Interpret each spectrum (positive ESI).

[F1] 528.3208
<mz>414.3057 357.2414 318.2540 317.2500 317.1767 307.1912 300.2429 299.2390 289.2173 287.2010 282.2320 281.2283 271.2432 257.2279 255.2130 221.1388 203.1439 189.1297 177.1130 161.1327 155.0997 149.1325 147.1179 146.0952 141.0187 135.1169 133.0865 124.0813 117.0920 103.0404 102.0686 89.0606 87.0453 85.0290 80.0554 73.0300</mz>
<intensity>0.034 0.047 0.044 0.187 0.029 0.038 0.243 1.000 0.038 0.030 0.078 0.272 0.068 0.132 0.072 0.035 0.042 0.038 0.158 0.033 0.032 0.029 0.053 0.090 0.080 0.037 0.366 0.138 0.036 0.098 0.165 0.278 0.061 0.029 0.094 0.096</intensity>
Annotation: C27H46NO9+; most likely C27H42O9 as [M+NH4]+. No structure assigned. This scan alone may not settle the call. Retention 296 s.
Structure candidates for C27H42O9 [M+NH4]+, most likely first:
  0.33 17alpha-hydroxypregnanolone glucuronide, CC(=O)C1(O)CCC2C3CCC4CC(OC5OC(C(=O)O)C(O)C(O)C5O)CCC4(C)C3CCC21C
  0.03 CC12CCC(OC3OC(C(=O)O)C(O)C(O)C3O)CC1CCC1C2CCC2(C)C(C(=O)CO)CCC12
  0.03 CC12CCC(O)CC1CCC1C2CCC2(C)C(C(=O)COC3OC(C(=O)O)C(O)C(O)C3O)CCC12
  0.61 none of these
Fragment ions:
  m/z 317.2500 C21H33O2+
  m/z 299.2390 C21H31O+
  m/z 281.2283 C21H29+
  m/z 271.2432 C20H31+
  m/z 257.2279 C19H29+
  m/z 255.2130 C19H27+
  m/z 203.1439 C14H19O+
  m/z 177.1130 C8H17O4+
  m/z 147.1179 C11H15+
  m/z 141.0187 C6H5O4+
  m/z 133.0865 C6H13O3+
  m/z 103.0404 C4H7O3+
  m/z 89.0606 C4H9O2+
  m/z 87.0453 C4H7O2+
  m/z 73.0300 C3H5O2+

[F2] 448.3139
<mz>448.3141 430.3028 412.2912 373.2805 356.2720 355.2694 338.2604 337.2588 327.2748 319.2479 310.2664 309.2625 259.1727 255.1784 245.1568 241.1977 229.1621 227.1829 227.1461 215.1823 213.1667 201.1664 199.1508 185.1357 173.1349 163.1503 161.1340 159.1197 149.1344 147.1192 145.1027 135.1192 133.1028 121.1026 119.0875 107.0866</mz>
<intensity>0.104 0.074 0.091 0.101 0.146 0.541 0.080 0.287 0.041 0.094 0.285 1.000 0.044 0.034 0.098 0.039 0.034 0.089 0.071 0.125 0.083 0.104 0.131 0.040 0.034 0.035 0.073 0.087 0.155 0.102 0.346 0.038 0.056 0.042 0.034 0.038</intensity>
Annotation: Precursor loses C2H5NO2 to 373.2805. By mass alone: 149.1344 C11H17+. Retention 301 s.

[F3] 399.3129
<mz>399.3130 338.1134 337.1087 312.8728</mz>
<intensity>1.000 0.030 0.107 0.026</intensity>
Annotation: Tentative composition C21H44NaO5+. This ion alone may not settle the call. Retention 458 s.

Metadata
Source: Homo sapiens
Instrument: impact
Sample metadata: material: Urine; method: C18 RP-UHPLC, positive mode, Bruker Maxis Impact; clinical group: type 1 diabetes
Data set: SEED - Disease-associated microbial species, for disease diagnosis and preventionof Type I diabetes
